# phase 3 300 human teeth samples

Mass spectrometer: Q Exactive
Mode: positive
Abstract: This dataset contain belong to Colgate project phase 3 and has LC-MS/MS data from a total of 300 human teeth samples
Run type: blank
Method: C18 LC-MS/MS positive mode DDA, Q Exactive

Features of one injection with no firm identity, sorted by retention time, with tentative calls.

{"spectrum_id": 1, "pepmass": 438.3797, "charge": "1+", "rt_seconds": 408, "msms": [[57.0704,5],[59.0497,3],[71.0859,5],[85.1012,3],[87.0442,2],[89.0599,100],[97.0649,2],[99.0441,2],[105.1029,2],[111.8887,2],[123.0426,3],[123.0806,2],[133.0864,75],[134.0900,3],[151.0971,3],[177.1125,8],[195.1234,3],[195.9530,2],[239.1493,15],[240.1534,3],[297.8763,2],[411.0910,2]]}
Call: Assigned ions: 239.1493 C10H23O6+, 71.0859 C5H11+, 57.0704 C4H9+. Ion C23H52NO6+, likely [M+NH4]+ of C23H48O6; structure open. Estimated probability 0.88.
Possible structures for C23H48O6 [M+NH4]+ (probability): 2-[2-[2-[2-(2-tridecoxyethoxy)ethoxy]ethoxy]ethoxy]ethanol, CCCCCCCCCCCCCOCCOCCOCCOCCOCCO: 13% | CCCCCCCCCCCC(C)OCCOCCOCCOCCOCCO (in silico): 8% | CCCCCCCC(CCCCC)OCCOCCOCCOCCOCCO: 3% | other: 76%

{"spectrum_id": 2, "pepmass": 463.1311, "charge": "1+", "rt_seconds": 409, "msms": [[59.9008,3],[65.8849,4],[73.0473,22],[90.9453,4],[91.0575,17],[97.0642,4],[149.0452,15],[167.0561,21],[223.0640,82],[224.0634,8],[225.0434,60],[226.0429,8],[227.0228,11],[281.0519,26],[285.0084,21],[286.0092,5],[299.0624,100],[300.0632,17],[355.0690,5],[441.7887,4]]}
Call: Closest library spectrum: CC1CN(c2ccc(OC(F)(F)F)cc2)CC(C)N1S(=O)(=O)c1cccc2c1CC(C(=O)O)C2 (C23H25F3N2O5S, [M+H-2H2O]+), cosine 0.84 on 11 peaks; too weak to name it. Formula: undetermined. Small ions: 149.0452 C5H9O5+.

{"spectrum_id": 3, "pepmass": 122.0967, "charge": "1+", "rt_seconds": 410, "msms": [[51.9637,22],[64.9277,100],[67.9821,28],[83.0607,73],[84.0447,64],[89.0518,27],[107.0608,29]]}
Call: Tentative composition C8H12N+. Some main peaks are unassigned, so the spectrum may be mixed.

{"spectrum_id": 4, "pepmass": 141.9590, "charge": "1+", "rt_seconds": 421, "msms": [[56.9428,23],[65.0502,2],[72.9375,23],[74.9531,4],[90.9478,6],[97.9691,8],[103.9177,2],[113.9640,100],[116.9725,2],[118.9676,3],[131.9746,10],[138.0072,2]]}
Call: Likely inorganic or metal-containing ion. Estimated probability 0.80.

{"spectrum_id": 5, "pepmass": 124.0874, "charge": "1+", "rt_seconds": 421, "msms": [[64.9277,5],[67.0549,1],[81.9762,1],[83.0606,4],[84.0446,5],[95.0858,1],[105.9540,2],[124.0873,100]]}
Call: Assigned ions: 83.0606 C4H7N2+, 67.0549 C5H7+. Ion formula C6H10N3+; adduct and structure open.

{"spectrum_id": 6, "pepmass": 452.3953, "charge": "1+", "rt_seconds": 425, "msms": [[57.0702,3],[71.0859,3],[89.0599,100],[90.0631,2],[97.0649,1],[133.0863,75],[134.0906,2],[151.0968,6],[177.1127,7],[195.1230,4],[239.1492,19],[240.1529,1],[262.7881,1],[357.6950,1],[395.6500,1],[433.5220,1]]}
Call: Fragments: 239.1492 C10H23O6+, 151.0968 C6H15O4+. Likely CCCCCCCCCCCCCCOCCOCCOCCOCCOCCO or a close isomer (C24H50O6, [M+NH4]+). Estimated probability 0.74.
Possible structures for C24H50O6 [M+NH4]+ (probability): CCCCCCCCCCCCCCOCCOCCOCCOCCOCCO: 74% | other: 26%

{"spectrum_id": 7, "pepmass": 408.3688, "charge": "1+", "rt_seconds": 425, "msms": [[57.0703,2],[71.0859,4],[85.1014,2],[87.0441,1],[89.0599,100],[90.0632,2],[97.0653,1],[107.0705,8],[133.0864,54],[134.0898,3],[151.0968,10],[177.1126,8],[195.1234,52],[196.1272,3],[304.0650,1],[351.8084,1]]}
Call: Fragment formulas: 195.1234 C8H19O5+, 151.0968 C6H15O4+, 107.0705 C4H11O3+. [M+NH4]+ of C22H46O5; a weak lead is 2-[2-[2-(2-tetradecoxyethoxy)ethoxy]ethoxy]ethanol, CCCCCCCCCCCCCCOCCOCCOCCOCCO or something close to it. Estimated probability 0.65.
Possible structures for C22H46O5 [M+NH4]+ (probability): 2-[2-[2-(2-tetradecoxyethoxy)ethoxy]ethoxy]ethanol, CCCCCCCCCCCCCCOCCOCCOCCOCCO: 65% | other: 35%

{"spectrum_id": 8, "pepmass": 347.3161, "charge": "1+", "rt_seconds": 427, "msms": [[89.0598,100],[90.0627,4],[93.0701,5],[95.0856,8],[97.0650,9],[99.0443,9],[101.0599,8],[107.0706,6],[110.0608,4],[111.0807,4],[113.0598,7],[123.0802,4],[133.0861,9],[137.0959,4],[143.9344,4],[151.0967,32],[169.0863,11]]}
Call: Fragments: 151.0967 C6H15O4+, 101.0599 C5H9O2+, 99.0443 C5H7O2+, 97.0650 C6H9O+. [M+H]+ of C20H42O4; a weak lead is 2-[2-(2-tetradecoxyethoxy)ethoxy]ethanol, CCCCCCCCCCCCCCOCCOCCOCCO or something close to it. Estimated probability 0.55.
Possible structures for C20H42O4 [M+H]+ (probability): 2-[2-(2-tetradecoxyethoxy)ethoxy]ethanol, CCCCCCCCCCCCCCOCCOCCOCCO: 55% | other: 45%
